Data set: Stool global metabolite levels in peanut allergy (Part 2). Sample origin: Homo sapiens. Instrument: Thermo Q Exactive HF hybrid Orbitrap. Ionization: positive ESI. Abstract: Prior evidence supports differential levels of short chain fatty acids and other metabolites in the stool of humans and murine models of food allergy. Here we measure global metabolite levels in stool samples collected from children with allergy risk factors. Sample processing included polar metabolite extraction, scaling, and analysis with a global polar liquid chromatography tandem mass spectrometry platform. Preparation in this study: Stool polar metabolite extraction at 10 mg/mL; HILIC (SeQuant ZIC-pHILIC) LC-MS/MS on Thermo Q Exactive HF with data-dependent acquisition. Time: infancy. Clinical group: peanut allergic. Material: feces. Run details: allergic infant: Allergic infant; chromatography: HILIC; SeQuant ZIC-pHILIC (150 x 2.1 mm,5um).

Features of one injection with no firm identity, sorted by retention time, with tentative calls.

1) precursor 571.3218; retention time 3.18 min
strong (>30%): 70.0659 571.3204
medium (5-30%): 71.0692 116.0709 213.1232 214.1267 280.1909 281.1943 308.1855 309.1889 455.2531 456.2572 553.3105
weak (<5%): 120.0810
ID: Tentative formulas, best first: C32H47N2O5S+ (score 0.10, explains 92%). By mass alone: 116.0709 C5H10NO2+, 70.0659 C4H8N+.

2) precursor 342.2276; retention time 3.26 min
strong (>30%): 86.0971 [C5H12N+] 132.1021 [C6H14NO2+] 278.2116 [C17H28NO2+] 324.2169 [C18H30NO4+] 342.2278 [C18H32NO5+ precursor]
medium (5-30%): 55.0551 [C4H7+] 67.0551 [C5H7+] 69.0707 [C5H9+] 79.0548 [C6H7+] 81.0706 [C6H9+] 91.0548 [C7H7+] 95.0860 [C7H11+] 105.0703 [C8H9+] 133.1013 [C10H13+] 147.1167 [C11H15+] 193.1225 [C12H17O2+] 210.1490 [C12H20NO2+] 211.1324 [C12H19O3+] 296.2217 [C17H30NO3+]
weak (<5%): 70.0659 93.0705 [C7H9+] 95.0499 119.0861 124.0763 154.0856 [C8H12NO2+] 165.1276 [C11H17O+] 175.1124 222.1489
ID: Tentatively CCC(C)C(NC(=O)CC1CCC(=O)C1CCCCCO)C(=O)O or a related isomer (C18H31NO5, [M+H]+).
Candidates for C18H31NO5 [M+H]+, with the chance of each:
0.36 CCC(C)C(NC(=O)CC1CCC(=O)C1CCCCCO)C(=O)O
0.64 none of these

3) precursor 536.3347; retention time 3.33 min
strong (>30%): 70.0660 [C4H8N+] 213.1236 [C10H17N2O3+]
medium (5-30%): 86.0971 [C5H12N+] 116.0711 [C5H10NO2+] 536.3324 [C28H46N3O7+ precursor]
weak (<5%): 308.1853 [C17H26NO4+] 421.2697 [C23H37N2O5+]
ID: Tentative composition C28H46N3O7+.

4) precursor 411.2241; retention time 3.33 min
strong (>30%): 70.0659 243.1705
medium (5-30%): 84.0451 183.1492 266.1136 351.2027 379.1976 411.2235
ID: Tentative formulas, best first: C19H31N4O6+ (score 0.61, explains 97%). The first would be C19H30N4O6 as [M+H]+. If C19H31N4O6+: assigned ions: 379.1976 C18H27N4O5+, 351.2027 C17H27N4O4+, 266.1136 C12H16N3O4+, 243.1705 C12H23N2O3+, 183.1492 C10H19N2O+, 84.0451 C4H6NO+, 70.0659 C4H8N+. Mass differences fit CH4O to 379.1976, C2H4O2 to 351.2027.

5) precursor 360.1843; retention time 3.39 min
strong (>30%): 56.0504 [C3H6N+] 61.0115 [C2H5S+] 104.0534 [C4H10NS+] 150.0584 [C5H12NO2S+] 294.1701 [C16H24NO4+] 342.1735 [C17H28NO4S+] 360.1837 [C17H30NO5S+ precursor]
medium (5-30%): 55.0551 [C4H7+] 67.0549 [C5H7+] 79.0549 [C6H7+] 81.0707 [C6H9+] 87.0269 [C4H7S+] 91.0546 [C7H7+] 93.0707 [C7H9+] 95.0498 [C6H7O+] 105.0703 [C8H9+] 133.0320 [C5H9O2S+] 147.1169 [C11H15+] 193.1226 [C12H17O2+] 211.1329 [C12H19O3+] 235.1158 [C14H19OS+] 248.1652 [C15H22NO2+] 296.1683 [C16H26NO2S+] 314.1784 [C16H28NO3S+] 324.1658
weak (<5%): 95.0861 102.0560 [C4H8NO2+] 165.1275
ID: Tentative composition C17H30NO5S+.

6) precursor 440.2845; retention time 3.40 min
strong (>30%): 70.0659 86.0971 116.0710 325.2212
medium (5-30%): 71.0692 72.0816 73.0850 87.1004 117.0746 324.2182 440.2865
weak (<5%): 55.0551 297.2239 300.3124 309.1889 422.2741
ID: Likely formula C23H38N2O6 ([M+H]+, ion C23H39N2O6+). What was isolated is the M+1 isotope of that ion.

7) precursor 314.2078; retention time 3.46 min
strong (>30%): 197.1286 [C10H17N2O2+] 201.1235 [C9H17N2O3+] 314.2076 [C15H28N3O4+ precursor]
medium (5-30%): 56.0504 [C3H6N+] 69.0708 [C5H9+] 72.0818 [C4H10N+] 86.0971 [C5H12N+] 98.0972 [C6H12N+] 112.1125 [C7H14N+] 141.1392 [C8H17N2+] 155.1177 [C8H15N2O+] 169.1336 [C9H17N2O+] 297.1914
weak (<5%): 70.0659 89.0602
ID: Likely formula C15H27N3O4 ([M+H]+, ion C15H28N3O4+).

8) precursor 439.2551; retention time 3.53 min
strong (>30%): 70.0659 [C4H8N+] 72.0816 [C4H10N+] 116.0709 [C5H10NO2+]
medium (5-30%): 55.0551 [C4H7+] 84.0451 [C4H6NO+] 86.0970 [C5H12N+] 215.1390 [C10H19N2O3+] 324.1894 439.2540 [C21H35N4O6+ precursor]
weak (<5%): 197.1284
ID: Likely formula C21H34N4O6 ([M+H]+, ion C21H35N4O6+).

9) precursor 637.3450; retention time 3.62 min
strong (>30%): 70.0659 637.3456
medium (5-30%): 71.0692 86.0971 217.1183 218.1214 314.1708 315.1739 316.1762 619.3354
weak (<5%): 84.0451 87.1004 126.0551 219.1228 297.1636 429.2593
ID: Tentative formulas, best first: C31H49N4O10+ (score 0.29, explains 85%). By mass alone: 86.0971 C5H12N+, 70.0659 C4H8N+.

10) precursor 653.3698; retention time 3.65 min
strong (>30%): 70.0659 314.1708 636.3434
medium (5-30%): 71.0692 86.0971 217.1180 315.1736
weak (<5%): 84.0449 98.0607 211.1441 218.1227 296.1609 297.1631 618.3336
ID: Likely formula C30H46N6O9 ([M+NH4]+, ion C30H50N7O9+). What was isolated is the M+1 isotope of that ion.

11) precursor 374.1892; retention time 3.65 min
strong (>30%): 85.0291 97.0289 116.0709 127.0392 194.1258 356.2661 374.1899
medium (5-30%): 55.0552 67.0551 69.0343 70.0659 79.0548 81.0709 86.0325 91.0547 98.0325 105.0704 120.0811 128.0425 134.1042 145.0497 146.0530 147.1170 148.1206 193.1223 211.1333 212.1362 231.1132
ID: Mass differences fit C6H10O5 to 212.1362, C6H12O6 to 194.1258. By mass alone: 147.1170 C11H15+, 127.0392 C6H7O3+, 120.0811 C8H10N+, 116.0709 C5H10NO2+, 105.0704 C8H9+, 97.0289 C5H5O2+, 91.0547 C7H7+, 85.0291 C4H5O2+, 79.0548 C6H7+, 70.0659 C4H8N+, 69.0343 C4H5O+.

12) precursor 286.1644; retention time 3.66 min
strong (>30%): 76.0400 [C2H6NO2+] 193.1225 [C12H17O2+] 222.1491 [C13H20NO2+] 268.1544 [C14H22NO4+]
medium (5-30%): 67.0549 [C5H7+] 69.0707 [C5H9+] 70.0659 [C4H8N+] 79.0549 [C6H7+] 81.0705 [C6H9+] 91.0550 [C7H7+] 95.0861 [C7H11+] 105.0704 [C8H9+] 109.1017 [C8H13+] 133.1012 [C10H13+] 147.1172 [C11H15+] 165.1274 [C11H17O+] 175.1117 [C12H15O+] 211.1325 [C12H19O3+] 250.1434 [C14H20NO3+] 286.1637 [C14H24NO5+ precursor]
weak (<5%): 55.0551 [C4H7+] 58.9320 79.0094 85.0289 [C4H5O2+] 93.0704 127.0867 180.1023 204.1377 [C13H18NO+]
ID: Tentatively the lipid FA 12:2;O2 amide of glycine (C14H23NO5, [M+H]+).

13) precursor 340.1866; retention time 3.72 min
strong (>30%): 70.0660 [C4H8N+] 116.0710 [C5H10NO2+] 132.1022 [C6H14NO2+]
medium (5-30%): 84.0451 [C4H6NO+] 86.0971 [C5H12N+] 181.0973 [C9H13N2O2+] 197.1288 [C10H17N2O2+] 209.0923 [C10H13N2O3+] 340.1843 [C16H26N3O5+ precursor]
weak (<5%): 225.1234 229.1559
ID: Tentatively CCC(C)C(NC(=O)C1CCC(=O)N1)C(=O)N1CCCC1C(=O)O or a related isomer (C16H25N3O5, [M+H]+).
Candidates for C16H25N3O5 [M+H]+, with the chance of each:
0.35 CCC(C)C(NC(=O)C1CCC(=O)N1)C(=O)N1CCCC1C(=O)O
0.11 CC(C)CC(NC(=O)C1CCC(=O)N1)C(=O)N1CCCC1C(=O)O
0.54 none of these

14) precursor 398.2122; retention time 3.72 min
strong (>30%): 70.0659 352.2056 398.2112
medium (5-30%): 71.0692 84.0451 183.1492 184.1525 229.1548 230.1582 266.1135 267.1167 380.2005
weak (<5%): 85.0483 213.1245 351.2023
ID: Likely formula C18H28N4O6 ([M+H]+, ion C18H29N4O6+). What was isolated is the M+1 isotope of that ion.

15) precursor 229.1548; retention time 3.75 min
strong (>30%): 70.0659 [C4H8N+] 86.0971 [C5H12N+] 116.0709 [C5H10NO2+] 229.1547 [C11H21N2O3+ precursor]
medium (5-30%): 69.0706 [C5H9+] 133.1015 [C10H13+] 147.1168 165.1271 181.0974 [C9H13N2O2+] 193.1223 211.1330
weak (<5%): 67.0549 81.0705 [C6H9+] 91.0546 105.0704 [C8H9+] 130.0865
ID: Tentatively H-Ile-Pro-OH, CCC(C)C(N)C(=O)N1CCCC1C(=O)O or a related isomer (C11H20N2O3, [M+H]+).

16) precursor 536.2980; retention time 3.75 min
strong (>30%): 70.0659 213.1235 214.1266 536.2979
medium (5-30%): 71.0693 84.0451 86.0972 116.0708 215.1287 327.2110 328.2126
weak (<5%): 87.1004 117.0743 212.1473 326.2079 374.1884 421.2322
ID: By mass alone: 116.0708 C5H10NO2+, 86.0972 C5H12N+, 84.0451 C4H6NO+, 70.0659 C4H8N+.

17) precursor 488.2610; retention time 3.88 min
strong (>30%): 70.0660 [C4H8N+] 488.2596 [C22H38N3O9+ precursor]
medium (5-30%): 69.0707 [C5H9+] 86.0973 [C5H12N+] 213.1237 [C10H17N2O3+] 230.1387 [C11H20NO4+] 261.1601 [C15H21N2O2+] 291.1698 [C16H23N2O3+] 309.1809 [C16H25N2O4+] 404.2175 [C21H30N3O5+] 434.2300 [C22H32N3O6+] 452.2401 [C22H34N3O7+] 470.2495 [C22H36N3O8+]
weak (<5%): 69.0344 [C4H5O+] 96.0451 [C5H6NO+] 97.0284 [C5H5O2+] 98.0605 [C5H8NO+] 98.0973 [C6H12N+] 116.0711 [C5H10NO2+] 126.0556 [C6H8NO2+] 164.1075 194.1185 [C11H16NO2+] 212.1277 [C11H18NO3+] 248.1493 [C11H22NO5+] 289.1549 337.1757 [C17H25N2O5+] 339.1551 [C16H23N2O6+] 419.2253
ID: Tentative composition C22H38N3O9+.
Candidates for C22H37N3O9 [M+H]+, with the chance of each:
0.11 CCC(C)C(NCC(=O)C(O)C(O)C(O)CO)C(=O)N1CCCC1C(=O)N1CCCC1C(=O)O (in silico)
0.89 none of these

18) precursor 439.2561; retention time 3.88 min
strong (>30%): 72.0816 [C4H10N+] 116.0710 [C5H10NO2+]
medium (5-30%): 55.0552 [C4H7+] 70.0659 [C4H8N+] 84.0451 [C4H6NO+] 86.0971 [C5H12N+] 324.1895 439.2551 [C21H35N4O6+ precursor]
weak (<5%): 197.1293 215.1395 [C10H19N2O3+] 300.3716
ID: Likely formula C21H34N4O6 ([M+H]+, ion C21H35N4O6+).

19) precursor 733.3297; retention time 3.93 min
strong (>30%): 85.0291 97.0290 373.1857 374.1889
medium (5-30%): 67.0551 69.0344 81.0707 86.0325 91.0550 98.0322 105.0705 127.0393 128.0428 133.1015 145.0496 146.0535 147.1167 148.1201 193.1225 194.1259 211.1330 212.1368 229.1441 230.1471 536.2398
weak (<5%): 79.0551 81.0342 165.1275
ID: Likely formula C30H50O19 ([M+NH4]+, ion C30H54NO19+). What was isolated is the M+1 isotope of that ion.
